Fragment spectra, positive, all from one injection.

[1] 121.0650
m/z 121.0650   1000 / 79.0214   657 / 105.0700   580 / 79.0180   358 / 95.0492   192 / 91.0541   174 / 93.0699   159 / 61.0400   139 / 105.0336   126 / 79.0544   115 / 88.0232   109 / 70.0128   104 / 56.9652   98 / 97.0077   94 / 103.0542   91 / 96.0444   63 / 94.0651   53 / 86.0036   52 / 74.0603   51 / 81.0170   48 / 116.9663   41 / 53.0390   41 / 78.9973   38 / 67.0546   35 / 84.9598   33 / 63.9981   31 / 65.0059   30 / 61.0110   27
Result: Composition C8H9O+; not identified further. RT 0.8 min.

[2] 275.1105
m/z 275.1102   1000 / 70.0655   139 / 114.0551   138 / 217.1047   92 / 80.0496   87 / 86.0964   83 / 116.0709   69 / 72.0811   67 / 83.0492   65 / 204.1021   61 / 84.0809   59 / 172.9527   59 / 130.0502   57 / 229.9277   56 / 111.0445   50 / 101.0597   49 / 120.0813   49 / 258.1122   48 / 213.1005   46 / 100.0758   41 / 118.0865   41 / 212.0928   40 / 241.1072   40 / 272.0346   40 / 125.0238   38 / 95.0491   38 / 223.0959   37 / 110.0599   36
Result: Small ions: 130.0502 C5H8NO3+, 120.0813 C8H10N+, 118.0865 C5H12NO2+, 116.0709 C5H10NO2+, 114.0551 C5H8NO2+, 111.0445 C6H7O2+, 110.0599 C6H8NO+, 101.0597 C5H9O2+, 100.0758 C5H10NO+, 95.0491 C6H7O+, 86.0964 C5H12N+, 84.0809 C5H10N+, 83.0492 C5H7O+, 80.0496 C5H6N+, 72.0811 C4H10N+, 70.0655 C4H8N+. RT 1.1 min.

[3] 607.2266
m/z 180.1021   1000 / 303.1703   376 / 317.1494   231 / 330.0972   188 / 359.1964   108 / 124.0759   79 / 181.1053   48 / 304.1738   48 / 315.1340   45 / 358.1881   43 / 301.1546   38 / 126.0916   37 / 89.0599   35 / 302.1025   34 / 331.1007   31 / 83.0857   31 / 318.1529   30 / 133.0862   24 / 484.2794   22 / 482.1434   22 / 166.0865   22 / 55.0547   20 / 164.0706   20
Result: Ranked ion formulas (unconfirmed): C30H36N2NaO10+ 0.21. Small ions: 124.0759 C7H10NO+. RT 3.6 min.

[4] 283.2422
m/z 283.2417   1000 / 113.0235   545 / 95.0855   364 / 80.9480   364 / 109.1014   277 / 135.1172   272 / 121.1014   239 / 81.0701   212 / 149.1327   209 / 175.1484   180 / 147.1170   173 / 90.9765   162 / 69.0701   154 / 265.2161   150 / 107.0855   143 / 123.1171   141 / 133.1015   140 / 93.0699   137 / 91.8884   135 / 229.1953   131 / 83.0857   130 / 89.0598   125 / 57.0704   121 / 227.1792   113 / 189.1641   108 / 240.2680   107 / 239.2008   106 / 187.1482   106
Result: Composition C21H31+; not identified further. This ion alone may not settle the call. (p = 0.98). RT 5.2 min.
Annotated peaks: m/z 283.2417 C21H31+ (precursor) | m/z 229.1953 C17H25+ (loss of C4H6) | m/z 227.1792 C17H23+ (loss of C4H8) | m/z 189.1641 C14H21+ (loss of C7H10) | m/z 187.1482 C14H19+ (loss of C7H12) | m/z 175.1484 C13H19+ | m/z 149.1327 C11H17+ | m/z 147.1170 C11H15+ | m/z 135.1172 C10H15+ | m/z 133.1015 C10H13+ | m/z 123.1171 C9H15+ | m/z 121.1014 C9H13+ | m/z 109.1014 C8H13+ | m/z 107.0855 C8H11+ | m/z 95.0855 C7H11+ | m/z 93.0699 C7H9+ | m/z 83.0857 C6H11+ | m/z 81.0701 C6H9+ | m/z 69.0701 C5H9+ | m/z 57.0704 C4H9+

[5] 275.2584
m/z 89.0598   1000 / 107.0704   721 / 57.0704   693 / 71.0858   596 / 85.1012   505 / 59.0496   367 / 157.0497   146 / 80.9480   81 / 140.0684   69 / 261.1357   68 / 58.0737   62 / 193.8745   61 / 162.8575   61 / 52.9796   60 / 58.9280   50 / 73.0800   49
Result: [M+H]+ of C16H34O3; a weak lead is 2-(2-dodecoxyethoxy)ethanol, CCCCCCCCCCCCOCCOCCO or something close to it. Class: Organooxygen compounds. (p = 0.66). RT 6.1 min.
Annotated peaks: m/z 107.0704 C4H11O3+ | m/z 85.1012 C6H13+ | m/z 71.0858 C5H11+ | m/z 59.0496 C3H7O+ | m/z 57.0704 C4H9+
Candidates for C16H34O3 [M+H]+, with the chance of each: 2-(2-dodecoxyethoxy)ethanol, CCCCCCCCCCCCOCCOCCO: 0.66 | 3-dodecoxy-2-methoxypropan-1-ol, CCCCCCCCCCCCOCC(CO)OC: 0.03 | none of these: 0.31
